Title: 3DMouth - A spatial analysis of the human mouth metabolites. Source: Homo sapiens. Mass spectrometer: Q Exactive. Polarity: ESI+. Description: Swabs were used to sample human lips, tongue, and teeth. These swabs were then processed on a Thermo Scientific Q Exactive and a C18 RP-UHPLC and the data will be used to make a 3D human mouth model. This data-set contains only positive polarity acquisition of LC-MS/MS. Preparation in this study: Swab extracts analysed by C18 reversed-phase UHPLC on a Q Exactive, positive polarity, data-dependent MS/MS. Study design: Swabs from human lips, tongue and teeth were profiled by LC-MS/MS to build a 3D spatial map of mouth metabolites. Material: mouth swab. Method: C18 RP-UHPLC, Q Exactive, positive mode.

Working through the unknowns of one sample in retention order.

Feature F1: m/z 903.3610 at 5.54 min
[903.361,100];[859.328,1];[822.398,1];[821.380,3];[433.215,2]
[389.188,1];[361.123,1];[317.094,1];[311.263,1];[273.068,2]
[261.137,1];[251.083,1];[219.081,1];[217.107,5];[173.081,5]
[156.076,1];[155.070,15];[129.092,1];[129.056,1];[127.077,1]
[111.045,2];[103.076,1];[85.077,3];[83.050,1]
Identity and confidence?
Ion C40H64KO20+, likely [M+K]+ of C40H64O20; structure open. Another ion of the same compound would help confirm this.
Peaks:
  111.045 = C6H7O2+
  129.092 = C7H13O2+
  173.081 = C8H13O4+
  217.107 = C10H17O5+
  219.081 = C16H11O+
  251.083 = C15H16KO+
  273.068 = C17H14KO+
  389.188 = C24H30KO2+
  433.215 = C26H34KO3+
  821.380 = C38H61O19+
  903.361 = precursor

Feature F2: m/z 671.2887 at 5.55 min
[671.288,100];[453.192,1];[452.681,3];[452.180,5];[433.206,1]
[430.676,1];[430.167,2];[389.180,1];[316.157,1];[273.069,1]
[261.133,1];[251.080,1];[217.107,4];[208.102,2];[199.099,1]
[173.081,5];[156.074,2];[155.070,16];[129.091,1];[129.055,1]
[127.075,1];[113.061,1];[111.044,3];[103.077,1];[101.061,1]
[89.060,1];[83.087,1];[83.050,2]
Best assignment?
Ion C30H48NaO15+, likely [M+Na]+ of C30H48O15; structure open. Another ion of the same compound would help confirm this.
Peaks:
  83.050 = C5H7O+
  89.060 = C4H9O2+
  111.044 = C6H7O2+
  127.075 = C7H11O2+
  129.055 = C6H9O3+
  129.091 = C7H13O2+
  173.081 = C8H13O4+
  217.107 = C10H17O5+
  671.288 = precursor

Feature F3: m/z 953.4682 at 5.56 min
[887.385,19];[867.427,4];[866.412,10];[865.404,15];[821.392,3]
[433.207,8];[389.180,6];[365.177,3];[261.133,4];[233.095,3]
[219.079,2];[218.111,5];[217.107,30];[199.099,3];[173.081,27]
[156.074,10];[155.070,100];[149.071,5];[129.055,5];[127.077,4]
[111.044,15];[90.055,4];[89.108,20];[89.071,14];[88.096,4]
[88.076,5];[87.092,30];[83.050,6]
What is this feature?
Small ions: 111.044 C6H7O2+, 89.108 C4H13N2+, 89.071 C3H9N2O+, 87.092 C4H11N2+, 83.050 C5H7O+.

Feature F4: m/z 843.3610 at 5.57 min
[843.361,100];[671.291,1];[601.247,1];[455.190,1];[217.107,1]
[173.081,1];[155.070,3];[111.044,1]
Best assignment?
Ion C38H60NaO19+, likely [M+Na]+ of C38H60O19; structure open. Another ion of the same compound would help confirm this.
Peaks:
  111.044 = C6H7O2+
  173.081 = C8H13O4+
  217.107 = C10H17O5+
  601.247 = C26H42NaO14+
  843.361 = precursor

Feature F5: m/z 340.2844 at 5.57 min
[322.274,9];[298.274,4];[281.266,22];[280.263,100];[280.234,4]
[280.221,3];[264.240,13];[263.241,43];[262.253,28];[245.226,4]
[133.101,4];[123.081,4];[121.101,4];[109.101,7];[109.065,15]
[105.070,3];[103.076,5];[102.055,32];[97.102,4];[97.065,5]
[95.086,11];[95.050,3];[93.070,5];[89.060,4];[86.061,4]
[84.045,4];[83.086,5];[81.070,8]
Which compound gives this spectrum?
Composition C20H38NO3+; not identified further.
Ranked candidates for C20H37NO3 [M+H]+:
  N-[(E,2S)-1-hydroxy-3-oxooctadec-4-en-2-yl]acetamide, CCCCCCCCCCCCCC=CC(=O)C(CO)NC(C)=O (19%)
  other (81%)
Peaks:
  81.070 = C6H9+
  83.086 = C6H11+
  84.045 = C4H6NO+
  93.070 = C7H9+
  95.086 = C7H11+
  97.065 = C6H9O+
  97.102 = C7H13+
  102.055 = C4H8NO2+
  103.076 = C5H11O2+
  109.065 = C7H9O+
  109.101 = C8H13+
  121.101 = C9H13+
  123.081 = C8H11O+
  262.253 = C18H32N+
  280.263 = C18H34NO+
  298.274 = C18H36NO2+
  322.274 = C20H36NO2+

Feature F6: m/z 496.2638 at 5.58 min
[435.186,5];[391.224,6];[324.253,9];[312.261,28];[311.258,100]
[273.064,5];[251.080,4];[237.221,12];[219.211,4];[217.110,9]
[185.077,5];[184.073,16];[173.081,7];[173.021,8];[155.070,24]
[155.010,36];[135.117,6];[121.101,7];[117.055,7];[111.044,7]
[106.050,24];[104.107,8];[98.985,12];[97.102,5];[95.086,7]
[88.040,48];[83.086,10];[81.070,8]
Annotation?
Ion C22H43NO9P+, likely [M+H]+ of C22H42NO9P; structure open.
Peaks:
  81.070 = C6H9+
  83.086 = C6H11+
  88.040 = C3H6NO2+
  95.086 = C7H11+
  97.102 = C7H13+
  98.985 = H4O4P+
  104.107 = C5H14NO+
  106.050 = C3H8NO3+
  111.044 = C6H7O2+
  117.055 = C5H9O3+
  121.101 = C9H13+
  135.117 = C10H15+
  155.010 = C3H8O5P+
  173.021 = C3H10O6P+
  173.081 = C8H13O4+
  184.073 = C5H15NO4P+
  219.211 = C16H27+
  237.221 = C16H29O+
  311.258 = C19H35O3+
  324.253 = C19H34NO3+
  391.224 = C19H36O6P+

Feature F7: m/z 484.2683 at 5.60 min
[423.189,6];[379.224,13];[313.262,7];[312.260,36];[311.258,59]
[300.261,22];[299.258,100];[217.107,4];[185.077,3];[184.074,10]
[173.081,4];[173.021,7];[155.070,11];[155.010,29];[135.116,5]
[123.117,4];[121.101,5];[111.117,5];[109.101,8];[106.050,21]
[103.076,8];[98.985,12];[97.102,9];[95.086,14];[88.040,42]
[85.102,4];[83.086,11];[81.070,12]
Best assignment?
A weak lead: LPS 15:0, C21H42NO9P, [M+H]+.
Peaks:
  81.070 = C6H9+
  83.086 = C6H11+
  85.102 = C6H13+
  88.040 = C3H6NO2+
  95.086 = C7H11+
  97.102 = C7H13+
  98.985 = H4O4P+
  103.076 = C5H11O2+
  106.050 = C3H8NO3+
  109.101 = C8H13+
  111.117 = C8H15+
  121.101 = C9H13+
  123.117 = C9H15+
  135.116 = C10H15+
  155.010 = C3H8O5P+
  173.021 = C3H10O6P+
  173.081 = C8H13O4+
  184.074 = C5H15NO4P+
  299.258 = C18H35O3+
  311.258 = C19H35O3+
  379.224 = C18H36O6P+

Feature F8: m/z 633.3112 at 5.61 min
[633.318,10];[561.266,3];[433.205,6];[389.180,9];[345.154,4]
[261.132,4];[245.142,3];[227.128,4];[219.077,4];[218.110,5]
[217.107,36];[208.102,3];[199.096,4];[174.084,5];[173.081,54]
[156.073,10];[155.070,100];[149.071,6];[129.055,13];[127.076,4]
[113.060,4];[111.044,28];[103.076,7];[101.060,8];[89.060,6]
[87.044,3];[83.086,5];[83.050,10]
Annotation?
Tentative composition C30H49O14+.
Peaks:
  83.050 = C5H7O+
  83.086 = C6H11+
  89.060 = C4H9O2+
  101.060 = C5H9O2+
  103.076 = C5H11O2+
  111.044 = C6H7O2+
  127.076 = C7H11O2+
  129.055 = C6H9O3+
  173.081 = C8H13O4+
  199.096 = C10H15O4+
  217.107 = C10H17O5+
  345.154 = C16H25O8+
  389.180 = C18H29O9+
  633.318 = precursor

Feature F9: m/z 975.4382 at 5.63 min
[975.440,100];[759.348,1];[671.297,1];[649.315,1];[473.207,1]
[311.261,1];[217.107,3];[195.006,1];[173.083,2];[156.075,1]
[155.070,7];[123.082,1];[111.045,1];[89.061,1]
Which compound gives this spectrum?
Tentative composition C44H72NaO22+. Another ion of the same compound would help confirm this.
Peaks:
  89.061 = C4H9O2+
  217.107 = C10H17O5+
  671.297 = C25H51O20+
  975.440 = precursor

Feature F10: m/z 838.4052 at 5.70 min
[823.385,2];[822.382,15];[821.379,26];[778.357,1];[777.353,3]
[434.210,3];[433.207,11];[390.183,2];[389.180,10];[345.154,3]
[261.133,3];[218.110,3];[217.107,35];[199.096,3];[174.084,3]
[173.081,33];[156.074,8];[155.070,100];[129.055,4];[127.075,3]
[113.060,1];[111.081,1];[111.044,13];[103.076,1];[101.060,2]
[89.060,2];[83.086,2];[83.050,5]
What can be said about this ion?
Ion C38H64NO19+, likely [M+NH4]+ of C38H60O19; structure open.
Peaks:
  83.050 = C5H7O+
  111.044 = C6H7O2+
  129.055 = C6H9O3+
  173.081 = C8H13O4+
  217.107 = C10H17O5+
  389.180 = C18H29O9+
  433.207 = C20H33O10+
  821.379 = C38H61O19+

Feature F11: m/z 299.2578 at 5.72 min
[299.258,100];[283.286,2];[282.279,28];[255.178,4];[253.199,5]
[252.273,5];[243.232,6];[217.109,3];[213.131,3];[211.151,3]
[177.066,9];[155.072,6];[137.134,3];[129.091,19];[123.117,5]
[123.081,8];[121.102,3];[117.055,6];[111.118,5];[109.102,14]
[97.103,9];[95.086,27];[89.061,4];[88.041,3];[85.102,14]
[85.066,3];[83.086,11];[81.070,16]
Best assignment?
Composition C18H35O3+; not identified further.
Ranked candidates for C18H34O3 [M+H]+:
  methyl 2-tetradecyloxirane-2-carboxylate, CCCCCCCCCCCCCCC1(C(=O)OC)CO1 (10%)
  12-Oxooctadecanoic acid, CCCCCCC(=O)CCCCCCCCCCC(=O)O (4%)
  other (86%)
Peaks:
  81.070 = C6H9+
  83.086 = C6H11+
  85.102 = C6H13+
  95.086 = C7H11+
  109.102 = C8H13+
  117.055 = C5H9O3+
  121.102 = C9H13+
  123.081 = C8H11O+
  123.117 = C9H15+
  129.091 = C7H13O2+
  243.232 = C15H31O2+
  299.258 = precursor

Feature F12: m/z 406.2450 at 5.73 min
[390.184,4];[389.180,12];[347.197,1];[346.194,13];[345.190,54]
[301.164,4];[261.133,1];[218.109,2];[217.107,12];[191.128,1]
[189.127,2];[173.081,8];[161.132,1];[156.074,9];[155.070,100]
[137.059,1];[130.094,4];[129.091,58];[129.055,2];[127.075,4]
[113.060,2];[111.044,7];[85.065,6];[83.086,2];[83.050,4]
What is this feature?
Tentative formulas, best first: C19H36NO8+ (score 0.19, explains 78%). Small ions: 85.065 C5H9O+.

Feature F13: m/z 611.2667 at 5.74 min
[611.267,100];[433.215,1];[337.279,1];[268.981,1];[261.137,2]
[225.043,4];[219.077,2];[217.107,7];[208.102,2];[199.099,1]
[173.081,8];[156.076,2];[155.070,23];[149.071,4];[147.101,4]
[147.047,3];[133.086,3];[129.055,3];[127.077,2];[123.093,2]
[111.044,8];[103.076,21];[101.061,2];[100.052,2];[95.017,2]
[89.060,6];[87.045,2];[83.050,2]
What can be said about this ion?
Small ions: 129.055 C6H9O3+, 111.044 C6H7O2+, 103.076 C5H11O2+, 89.060 C4H9O2+, 83.050 C5H7O+.

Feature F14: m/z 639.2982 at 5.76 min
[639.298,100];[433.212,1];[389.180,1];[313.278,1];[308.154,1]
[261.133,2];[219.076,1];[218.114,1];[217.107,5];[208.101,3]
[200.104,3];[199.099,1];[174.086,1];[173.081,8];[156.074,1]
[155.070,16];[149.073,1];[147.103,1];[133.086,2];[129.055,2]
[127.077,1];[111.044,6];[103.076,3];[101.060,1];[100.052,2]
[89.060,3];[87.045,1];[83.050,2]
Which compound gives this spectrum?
Small ions: 103.076 C5H11O2+, 101.060 C5H9O2+, 89.060 C4H9O2+, 83.050 C5H7O+.

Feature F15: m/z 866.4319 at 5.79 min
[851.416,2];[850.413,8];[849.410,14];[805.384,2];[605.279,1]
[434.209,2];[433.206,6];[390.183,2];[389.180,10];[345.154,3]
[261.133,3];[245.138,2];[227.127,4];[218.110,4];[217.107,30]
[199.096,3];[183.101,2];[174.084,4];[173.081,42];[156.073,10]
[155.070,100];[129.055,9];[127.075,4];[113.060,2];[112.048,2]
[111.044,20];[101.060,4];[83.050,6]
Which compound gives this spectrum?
Losses from the precursor: NH3 to 849.410. Small ions: 83.050 C5H7O+.
